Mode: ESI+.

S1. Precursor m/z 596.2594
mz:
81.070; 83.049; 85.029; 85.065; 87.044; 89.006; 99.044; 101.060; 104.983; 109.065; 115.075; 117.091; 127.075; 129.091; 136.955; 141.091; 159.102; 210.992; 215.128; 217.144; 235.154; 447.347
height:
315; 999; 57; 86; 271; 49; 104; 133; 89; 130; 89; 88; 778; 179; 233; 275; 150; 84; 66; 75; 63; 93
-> Low-mass fragments fit 87.044 C4H7O2+, 85.029 C4H5O2+, 81.070 C6H9+. RT = 447 s

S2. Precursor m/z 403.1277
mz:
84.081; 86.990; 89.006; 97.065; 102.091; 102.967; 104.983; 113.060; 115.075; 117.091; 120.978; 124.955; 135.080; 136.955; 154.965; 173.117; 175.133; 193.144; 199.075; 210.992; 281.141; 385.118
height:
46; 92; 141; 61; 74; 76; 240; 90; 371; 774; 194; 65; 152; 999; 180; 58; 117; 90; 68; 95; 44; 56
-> Unknown. RT = 448 s

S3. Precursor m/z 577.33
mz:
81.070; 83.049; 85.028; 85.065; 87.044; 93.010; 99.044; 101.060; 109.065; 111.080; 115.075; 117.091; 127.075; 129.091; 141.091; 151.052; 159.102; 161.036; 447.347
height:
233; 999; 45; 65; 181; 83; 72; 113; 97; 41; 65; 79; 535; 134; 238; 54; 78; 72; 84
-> Low-mass fragments fit 87.044 C4H7O2+, 81.070 C6H9+. RT = 451 s

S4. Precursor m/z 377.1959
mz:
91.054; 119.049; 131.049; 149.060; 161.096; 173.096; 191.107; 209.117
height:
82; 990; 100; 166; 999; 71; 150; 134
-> Low-mass fragments fit 91.054 C7H7+. RT = 451 s

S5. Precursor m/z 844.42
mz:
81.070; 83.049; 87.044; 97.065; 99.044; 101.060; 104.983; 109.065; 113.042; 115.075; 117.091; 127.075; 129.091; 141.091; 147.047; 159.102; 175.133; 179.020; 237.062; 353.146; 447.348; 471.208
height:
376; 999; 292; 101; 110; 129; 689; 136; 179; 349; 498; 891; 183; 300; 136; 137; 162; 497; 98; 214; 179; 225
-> Low-mass fragments fit 87.044 C4H7O2+, 81.070 C6H9+. RT = 453 s

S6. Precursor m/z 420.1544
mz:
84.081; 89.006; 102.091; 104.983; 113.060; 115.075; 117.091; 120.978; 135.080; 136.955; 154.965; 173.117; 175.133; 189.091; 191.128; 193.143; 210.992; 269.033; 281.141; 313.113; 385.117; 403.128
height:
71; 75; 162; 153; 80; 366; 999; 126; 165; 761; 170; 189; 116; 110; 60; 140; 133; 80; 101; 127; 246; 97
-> Low-mass fragments fit 84.081 C5H10N+. RT = 453 s

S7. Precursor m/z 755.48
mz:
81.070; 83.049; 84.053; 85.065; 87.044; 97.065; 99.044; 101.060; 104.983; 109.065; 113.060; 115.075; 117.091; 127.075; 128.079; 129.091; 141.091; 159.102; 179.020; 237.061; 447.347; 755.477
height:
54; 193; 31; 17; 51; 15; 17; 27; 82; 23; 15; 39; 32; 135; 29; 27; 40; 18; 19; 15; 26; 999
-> Low-mass fragments fit 87.044 C4H7O2+, 81.070 C6H9+. RT = 454 s

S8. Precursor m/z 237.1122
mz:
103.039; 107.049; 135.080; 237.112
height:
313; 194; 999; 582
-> Low-mass fragments fit 103.039 C4H7O3+. RT = 457 s

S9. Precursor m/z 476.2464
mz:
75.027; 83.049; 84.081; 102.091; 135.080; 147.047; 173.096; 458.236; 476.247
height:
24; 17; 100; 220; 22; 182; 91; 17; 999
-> Low-mass fragments fit 84.081 C5H10N+. Often a marker: 84.081 (lysine or pipecolate immonium); isomers are possible. RT = 463 s

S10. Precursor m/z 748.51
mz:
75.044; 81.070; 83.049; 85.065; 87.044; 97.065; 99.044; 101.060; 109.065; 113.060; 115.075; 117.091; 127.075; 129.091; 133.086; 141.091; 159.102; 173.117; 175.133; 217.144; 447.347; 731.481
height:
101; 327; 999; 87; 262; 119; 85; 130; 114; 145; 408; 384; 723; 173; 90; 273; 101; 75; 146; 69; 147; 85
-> Low-mass fragments fit 133.086 C6H13O3+, 87.044 C4H7O2+, 81.070 C6H9+, 75.044 C3H7O2+. RT = 465 s

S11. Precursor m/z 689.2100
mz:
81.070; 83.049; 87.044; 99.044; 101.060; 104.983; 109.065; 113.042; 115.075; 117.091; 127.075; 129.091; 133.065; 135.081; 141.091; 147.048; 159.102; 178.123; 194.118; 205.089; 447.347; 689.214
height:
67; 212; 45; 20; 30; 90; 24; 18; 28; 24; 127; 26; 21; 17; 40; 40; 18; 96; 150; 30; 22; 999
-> Low-mass fragments fit 87.044 C4H7O2+, 81.070 C6H9+. RT = 467 s

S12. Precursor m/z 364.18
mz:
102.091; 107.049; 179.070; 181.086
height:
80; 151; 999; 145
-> No confident match or formula. RT = 468 s

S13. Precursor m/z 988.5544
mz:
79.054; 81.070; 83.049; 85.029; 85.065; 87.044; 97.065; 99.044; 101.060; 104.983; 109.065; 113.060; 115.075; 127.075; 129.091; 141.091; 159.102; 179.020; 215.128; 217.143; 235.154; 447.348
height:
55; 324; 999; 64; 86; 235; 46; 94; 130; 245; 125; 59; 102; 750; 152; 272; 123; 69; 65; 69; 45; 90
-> Low-mass fragments fit 87.044 C4H7O2+, 85.029 C4H5O2+, 81.070 C6H9+, 79.054 C6H7+. RT = 474 s

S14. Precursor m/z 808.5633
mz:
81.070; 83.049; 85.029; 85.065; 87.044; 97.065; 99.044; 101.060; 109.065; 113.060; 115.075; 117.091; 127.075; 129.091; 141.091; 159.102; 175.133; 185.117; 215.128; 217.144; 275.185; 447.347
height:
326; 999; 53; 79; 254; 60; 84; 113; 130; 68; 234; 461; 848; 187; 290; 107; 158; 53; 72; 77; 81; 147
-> Low-mass fragments fit 87.044 C4H7O2+, 85.029 C4H5O2+, 81.070 C6H9+. RT = 476 s

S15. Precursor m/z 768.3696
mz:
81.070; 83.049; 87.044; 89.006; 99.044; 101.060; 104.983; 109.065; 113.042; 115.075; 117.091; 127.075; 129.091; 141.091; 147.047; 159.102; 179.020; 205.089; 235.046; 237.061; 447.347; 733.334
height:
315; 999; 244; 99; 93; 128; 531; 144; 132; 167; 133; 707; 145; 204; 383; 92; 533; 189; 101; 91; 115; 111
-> Low-mass fragments fit 87.044 C4H7O2+, 81.070 C6H9+. RT = 492 s

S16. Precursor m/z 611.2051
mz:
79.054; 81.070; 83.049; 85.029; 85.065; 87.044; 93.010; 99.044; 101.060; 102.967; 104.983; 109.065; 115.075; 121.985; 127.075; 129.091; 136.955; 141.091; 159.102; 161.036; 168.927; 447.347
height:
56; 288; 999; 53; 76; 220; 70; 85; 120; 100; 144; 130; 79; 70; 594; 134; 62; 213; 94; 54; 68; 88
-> Low-mass fragments fit 159.102 C8H15O3+, 87.044 C4H7O2+, 85.029 C4H5O2+, 81.070 C6H9+, 79.054 C6H7+. RT = 493 s

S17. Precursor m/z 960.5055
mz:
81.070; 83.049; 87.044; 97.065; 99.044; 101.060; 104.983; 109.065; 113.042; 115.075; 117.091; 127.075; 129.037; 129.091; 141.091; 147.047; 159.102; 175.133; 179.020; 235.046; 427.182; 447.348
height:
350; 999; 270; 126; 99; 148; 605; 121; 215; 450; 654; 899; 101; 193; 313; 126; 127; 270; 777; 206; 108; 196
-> Low-mass fragments fit 87.044 C4H7O2+, 81.070 C6H9+. RT = 494 s

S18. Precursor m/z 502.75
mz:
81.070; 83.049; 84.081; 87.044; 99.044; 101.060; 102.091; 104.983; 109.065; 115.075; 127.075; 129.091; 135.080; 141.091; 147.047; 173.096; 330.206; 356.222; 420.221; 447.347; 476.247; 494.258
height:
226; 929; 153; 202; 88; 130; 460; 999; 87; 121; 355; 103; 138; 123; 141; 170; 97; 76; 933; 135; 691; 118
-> Low-mass fragments fit 87.044 C4H7O2+, 84.081 C5H10N+, 81.070 C6H9+. Often a marker: 84.081 (lysine or pipecolate immonium); isomers are possible. RT = 495 s

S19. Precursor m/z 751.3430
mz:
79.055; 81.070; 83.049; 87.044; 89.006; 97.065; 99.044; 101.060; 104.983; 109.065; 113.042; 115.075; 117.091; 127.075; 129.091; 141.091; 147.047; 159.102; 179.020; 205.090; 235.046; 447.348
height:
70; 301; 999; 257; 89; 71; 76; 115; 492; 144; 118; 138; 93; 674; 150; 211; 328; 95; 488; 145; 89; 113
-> Low-mass fragments fit 159.102 C8H15O3+, 87.044 C4H7O2+, 81.070 C6H9+, 79.055 C6H7+. RT = 496 s

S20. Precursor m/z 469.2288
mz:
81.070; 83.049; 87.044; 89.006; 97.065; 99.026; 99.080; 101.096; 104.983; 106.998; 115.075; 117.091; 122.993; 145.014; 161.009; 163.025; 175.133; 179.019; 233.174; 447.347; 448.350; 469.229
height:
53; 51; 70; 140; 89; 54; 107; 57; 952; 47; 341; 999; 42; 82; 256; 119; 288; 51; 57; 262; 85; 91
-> Low-mass fragments fit 145.014 C5H5O5+, 87.044 C4H7O2+, 81.070 C6H9+. RT = 497 s

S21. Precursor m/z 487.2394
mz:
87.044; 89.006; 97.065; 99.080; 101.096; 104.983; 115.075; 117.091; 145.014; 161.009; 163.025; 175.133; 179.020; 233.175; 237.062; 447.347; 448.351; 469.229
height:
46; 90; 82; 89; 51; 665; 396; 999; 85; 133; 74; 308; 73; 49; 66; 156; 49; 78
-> Low-mass fragments fit 145.014 C5H5O5+. RT = 498 s

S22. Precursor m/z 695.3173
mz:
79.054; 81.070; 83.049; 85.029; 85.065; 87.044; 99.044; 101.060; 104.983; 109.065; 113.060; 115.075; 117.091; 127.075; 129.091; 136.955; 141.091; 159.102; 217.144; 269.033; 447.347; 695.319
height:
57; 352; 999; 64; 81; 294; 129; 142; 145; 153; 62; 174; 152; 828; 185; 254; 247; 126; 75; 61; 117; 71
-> Low-mass fragments fit 87.044 C4H7O2+, 85.029 C4H5O2+, 81.070 C6H9+, 79.054 C6H7+. RT = 519 s

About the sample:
Source given for the study: environmental samples
MS platform: Q Exactive
Study design: Coral reef dissolved organic matter was extracted from incubation experiments in Hawaii and analysed by untargeted LC-MS/MS. The design likely compares incubations with different benthic organisms and water sources.
Preparation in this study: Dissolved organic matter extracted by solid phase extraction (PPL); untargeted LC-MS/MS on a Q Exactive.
Setting: coral reef incubation experiment
Extract: solid phase extraction PPL
Material: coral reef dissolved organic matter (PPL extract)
Data set: Coral reef DOM - REACTOME Hawaii 2017
Tags: Coral, Incubation, Marine DOM
